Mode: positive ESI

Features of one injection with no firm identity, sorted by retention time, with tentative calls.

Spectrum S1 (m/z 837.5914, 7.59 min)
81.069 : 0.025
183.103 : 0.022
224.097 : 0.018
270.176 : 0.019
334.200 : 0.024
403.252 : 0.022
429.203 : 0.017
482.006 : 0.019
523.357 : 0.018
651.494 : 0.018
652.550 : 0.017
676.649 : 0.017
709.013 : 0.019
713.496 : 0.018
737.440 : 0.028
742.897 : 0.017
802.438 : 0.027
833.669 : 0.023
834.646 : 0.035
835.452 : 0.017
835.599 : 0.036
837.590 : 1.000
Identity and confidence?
Ion formula probably C42H86NaO14+. This ion alone may not settle the call.

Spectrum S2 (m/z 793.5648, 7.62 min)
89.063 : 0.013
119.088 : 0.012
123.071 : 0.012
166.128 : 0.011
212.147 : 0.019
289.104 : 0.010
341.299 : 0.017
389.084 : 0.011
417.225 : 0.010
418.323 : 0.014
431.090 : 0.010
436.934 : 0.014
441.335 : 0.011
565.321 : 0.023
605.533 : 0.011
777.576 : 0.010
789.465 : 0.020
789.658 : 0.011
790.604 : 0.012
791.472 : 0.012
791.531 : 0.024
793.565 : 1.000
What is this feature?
Ion formula probably C40H82NaO13+. This ion alone may not settle the call.

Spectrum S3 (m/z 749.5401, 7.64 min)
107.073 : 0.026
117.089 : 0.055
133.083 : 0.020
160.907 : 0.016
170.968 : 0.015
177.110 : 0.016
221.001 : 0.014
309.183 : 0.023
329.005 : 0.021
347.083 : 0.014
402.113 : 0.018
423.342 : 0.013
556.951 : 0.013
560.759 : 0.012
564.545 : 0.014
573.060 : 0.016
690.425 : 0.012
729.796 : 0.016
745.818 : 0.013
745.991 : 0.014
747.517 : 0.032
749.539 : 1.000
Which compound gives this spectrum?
Ion formula probably C38H78NaO12+. This ion alone may not settle the call.

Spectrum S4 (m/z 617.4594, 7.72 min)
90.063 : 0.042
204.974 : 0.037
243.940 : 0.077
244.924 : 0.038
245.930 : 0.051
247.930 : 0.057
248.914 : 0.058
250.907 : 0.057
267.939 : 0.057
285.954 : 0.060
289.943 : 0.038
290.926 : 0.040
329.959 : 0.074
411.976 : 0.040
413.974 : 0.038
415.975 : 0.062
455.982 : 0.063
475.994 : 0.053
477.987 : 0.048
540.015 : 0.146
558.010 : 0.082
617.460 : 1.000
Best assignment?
Ion formula probably C32H66NaO9+. This ion alone may not settle the call.

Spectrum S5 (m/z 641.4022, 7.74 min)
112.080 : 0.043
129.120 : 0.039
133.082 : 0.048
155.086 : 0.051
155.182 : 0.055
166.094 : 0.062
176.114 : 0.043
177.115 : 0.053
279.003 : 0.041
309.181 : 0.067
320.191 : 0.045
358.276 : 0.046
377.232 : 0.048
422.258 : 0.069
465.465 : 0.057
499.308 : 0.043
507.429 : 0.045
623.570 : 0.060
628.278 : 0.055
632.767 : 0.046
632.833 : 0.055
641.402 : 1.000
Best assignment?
Ion formula probably C36H58NaO8+. This scan alone may not settle the call.

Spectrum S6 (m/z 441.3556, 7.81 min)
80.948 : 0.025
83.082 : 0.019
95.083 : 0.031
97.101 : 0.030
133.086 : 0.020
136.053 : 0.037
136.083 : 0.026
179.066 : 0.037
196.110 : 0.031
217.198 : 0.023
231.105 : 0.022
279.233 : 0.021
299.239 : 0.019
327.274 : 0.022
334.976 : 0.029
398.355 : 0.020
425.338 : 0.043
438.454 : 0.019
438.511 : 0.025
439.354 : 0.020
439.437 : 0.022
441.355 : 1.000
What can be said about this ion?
Ion formula probably C24H50NaO5+. This ion alone may not settle the call.

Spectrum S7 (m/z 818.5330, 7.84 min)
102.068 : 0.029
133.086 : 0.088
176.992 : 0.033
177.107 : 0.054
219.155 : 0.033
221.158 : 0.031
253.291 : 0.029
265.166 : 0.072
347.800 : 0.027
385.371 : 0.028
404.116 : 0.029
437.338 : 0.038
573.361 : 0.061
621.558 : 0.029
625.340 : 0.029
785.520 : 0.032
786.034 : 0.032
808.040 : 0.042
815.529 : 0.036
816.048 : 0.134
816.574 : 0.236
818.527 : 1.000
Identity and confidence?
Low-mass fragments fit 133.086 C6H13O3+. No formula scored well. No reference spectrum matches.

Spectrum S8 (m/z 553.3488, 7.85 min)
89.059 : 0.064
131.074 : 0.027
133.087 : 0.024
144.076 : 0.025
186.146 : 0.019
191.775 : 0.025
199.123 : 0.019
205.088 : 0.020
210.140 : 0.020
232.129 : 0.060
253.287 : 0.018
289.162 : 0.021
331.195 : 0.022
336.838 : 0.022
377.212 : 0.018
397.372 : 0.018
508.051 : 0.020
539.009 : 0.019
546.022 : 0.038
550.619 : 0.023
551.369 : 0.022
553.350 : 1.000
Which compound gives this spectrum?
Ion formula probably C32H50NaO6+. This scan alone may not settle the call.

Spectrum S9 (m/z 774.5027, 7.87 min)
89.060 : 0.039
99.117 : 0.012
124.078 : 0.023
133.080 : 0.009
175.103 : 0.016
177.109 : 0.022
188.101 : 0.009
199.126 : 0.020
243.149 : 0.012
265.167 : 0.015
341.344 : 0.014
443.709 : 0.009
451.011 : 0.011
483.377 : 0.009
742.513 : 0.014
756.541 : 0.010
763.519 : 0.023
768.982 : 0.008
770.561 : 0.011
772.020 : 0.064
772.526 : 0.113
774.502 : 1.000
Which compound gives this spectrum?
Low-mass fragments fit 99.117 C7H15+, 89.060 C4H9O2+. No formula scored well. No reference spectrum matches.

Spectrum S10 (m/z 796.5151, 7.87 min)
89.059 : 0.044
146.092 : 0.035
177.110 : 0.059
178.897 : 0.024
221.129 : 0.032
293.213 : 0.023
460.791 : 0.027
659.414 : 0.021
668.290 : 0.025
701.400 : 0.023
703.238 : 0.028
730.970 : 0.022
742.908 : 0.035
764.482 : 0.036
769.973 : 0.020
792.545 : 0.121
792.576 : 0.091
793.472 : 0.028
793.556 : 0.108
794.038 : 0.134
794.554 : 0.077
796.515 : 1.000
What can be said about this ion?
Low-mass fragments fit 146.092 C5H12N3O2+, 89.059 C4H9O2+. No formula scored well. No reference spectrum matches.

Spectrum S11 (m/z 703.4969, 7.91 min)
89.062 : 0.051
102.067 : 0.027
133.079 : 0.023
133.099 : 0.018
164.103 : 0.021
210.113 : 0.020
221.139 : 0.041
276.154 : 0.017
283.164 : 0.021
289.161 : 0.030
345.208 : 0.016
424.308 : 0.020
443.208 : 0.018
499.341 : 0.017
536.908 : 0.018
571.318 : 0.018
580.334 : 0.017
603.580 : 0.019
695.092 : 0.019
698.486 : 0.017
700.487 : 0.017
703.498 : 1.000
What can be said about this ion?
Ion formula probably C36H72NaO11+. This scan alone may not settle the call.

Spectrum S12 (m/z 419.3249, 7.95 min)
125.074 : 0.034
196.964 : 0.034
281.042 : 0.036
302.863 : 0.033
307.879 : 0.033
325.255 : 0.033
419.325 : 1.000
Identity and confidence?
Ion formula probably C23H44N2NaO3+. This ion alone may not settle the call.

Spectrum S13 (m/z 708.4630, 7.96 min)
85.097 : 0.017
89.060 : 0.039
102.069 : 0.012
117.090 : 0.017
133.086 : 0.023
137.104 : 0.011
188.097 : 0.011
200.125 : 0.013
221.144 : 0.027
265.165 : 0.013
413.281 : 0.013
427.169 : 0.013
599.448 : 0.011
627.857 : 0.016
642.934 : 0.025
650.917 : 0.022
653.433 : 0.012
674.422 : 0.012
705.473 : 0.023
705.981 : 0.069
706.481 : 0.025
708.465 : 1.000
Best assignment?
Low-mass fragments fit 133.086 C6H13O3+, 89.060 C4H9O2+. No formula scored well. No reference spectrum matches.

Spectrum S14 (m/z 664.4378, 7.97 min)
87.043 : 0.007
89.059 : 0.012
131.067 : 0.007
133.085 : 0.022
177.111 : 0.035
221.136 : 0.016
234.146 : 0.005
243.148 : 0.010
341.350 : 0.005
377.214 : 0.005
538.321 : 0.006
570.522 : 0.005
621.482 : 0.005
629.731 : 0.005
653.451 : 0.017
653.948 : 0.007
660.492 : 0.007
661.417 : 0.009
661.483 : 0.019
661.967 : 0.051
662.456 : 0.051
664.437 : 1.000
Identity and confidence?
Low-mass fragments fit 133.085 C6H13O3+, 89.059 C4H9O2+, 87.043 C4H7O2+. No formula scored well. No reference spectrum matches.

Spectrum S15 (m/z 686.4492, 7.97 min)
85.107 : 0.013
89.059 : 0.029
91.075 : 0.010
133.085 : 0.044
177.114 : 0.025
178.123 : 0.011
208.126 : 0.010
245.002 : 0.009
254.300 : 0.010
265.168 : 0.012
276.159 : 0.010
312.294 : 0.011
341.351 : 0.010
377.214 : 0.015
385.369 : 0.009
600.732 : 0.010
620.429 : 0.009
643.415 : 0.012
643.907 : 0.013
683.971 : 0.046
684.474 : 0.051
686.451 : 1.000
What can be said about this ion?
Low-mass fragments fit 91.075 C4H11O2+, 89.059 C4H9O2+. No formula scored well. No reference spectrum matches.

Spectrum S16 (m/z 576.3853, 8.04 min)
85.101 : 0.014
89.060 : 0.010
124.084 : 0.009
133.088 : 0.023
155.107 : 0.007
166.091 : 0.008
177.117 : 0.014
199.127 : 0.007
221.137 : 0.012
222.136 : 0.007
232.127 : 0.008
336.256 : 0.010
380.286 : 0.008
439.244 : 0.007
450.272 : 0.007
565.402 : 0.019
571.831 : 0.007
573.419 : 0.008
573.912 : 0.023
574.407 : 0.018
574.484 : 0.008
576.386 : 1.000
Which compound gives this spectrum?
Low-mass fragments fit 89.060 C4H9O2+, 85.101 C6H13+. No formula scored well. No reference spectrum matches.

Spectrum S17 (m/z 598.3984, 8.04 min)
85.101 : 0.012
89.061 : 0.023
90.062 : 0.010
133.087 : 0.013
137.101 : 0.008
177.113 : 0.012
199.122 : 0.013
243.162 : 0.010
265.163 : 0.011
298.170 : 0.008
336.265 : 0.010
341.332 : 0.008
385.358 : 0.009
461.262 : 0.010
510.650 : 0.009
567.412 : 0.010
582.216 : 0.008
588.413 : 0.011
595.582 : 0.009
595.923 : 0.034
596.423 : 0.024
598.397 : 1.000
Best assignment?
Low-mass fragments fit 85.101 C6H13+. No formula scored well. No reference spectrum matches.

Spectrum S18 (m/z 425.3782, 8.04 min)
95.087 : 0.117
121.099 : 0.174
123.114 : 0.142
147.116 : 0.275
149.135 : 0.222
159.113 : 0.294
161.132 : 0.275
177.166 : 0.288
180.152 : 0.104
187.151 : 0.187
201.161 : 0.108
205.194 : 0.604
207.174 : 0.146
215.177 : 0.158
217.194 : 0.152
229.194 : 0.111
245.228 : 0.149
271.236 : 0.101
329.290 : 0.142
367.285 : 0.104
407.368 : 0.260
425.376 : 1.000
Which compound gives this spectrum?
Ion formula C30H49O+; adduct and structure open.

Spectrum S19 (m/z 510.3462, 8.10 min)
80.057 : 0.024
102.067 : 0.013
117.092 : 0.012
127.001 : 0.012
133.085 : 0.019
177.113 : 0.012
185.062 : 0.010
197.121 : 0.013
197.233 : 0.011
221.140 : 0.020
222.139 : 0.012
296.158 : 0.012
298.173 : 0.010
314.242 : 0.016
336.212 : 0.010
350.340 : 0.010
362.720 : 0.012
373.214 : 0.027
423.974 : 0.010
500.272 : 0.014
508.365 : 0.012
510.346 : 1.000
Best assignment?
Ion formula probably C25H54NO5P2+. This scan alone may not settle the call.

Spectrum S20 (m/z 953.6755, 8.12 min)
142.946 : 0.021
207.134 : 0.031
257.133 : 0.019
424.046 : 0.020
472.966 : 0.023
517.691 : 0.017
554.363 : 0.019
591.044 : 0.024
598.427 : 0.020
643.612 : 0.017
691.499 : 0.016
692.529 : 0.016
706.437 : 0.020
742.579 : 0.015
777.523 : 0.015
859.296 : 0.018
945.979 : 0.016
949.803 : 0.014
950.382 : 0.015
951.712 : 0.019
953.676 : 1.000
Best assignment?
Ion formula probably C48H98NaO16+. This ion alone may not settle the call.

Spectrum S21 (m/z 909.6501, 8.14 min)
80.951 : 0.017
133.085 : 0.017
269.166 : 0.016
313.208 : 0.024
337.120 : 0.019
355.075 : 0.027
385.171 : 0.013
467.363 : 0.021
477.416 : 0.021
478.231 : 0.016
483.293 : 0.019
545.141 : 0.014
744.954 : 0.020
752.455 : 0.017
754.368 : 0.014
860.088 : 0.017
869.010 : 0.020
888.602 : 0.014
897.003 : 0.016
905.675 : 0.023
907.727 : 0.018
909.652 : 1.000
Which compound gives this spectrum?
Ion formula probably C46H94NaO15+. This ion alone may not settle the call.

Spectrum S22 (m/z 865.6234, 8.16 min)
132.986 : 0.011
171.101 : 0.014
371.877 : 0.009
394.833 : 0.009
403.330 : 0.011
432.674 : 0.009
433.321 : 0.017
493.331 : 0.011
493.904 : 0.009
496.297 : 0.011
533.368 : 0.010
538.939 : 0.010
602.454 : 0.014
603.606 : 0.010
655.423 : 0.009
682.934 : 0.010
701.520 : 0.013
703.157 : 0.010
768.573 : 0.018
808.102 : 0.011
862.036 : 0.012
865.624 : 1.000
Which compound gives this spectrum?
Ion formula probably C44H90NaO14+. This ion alone may not settle the call.
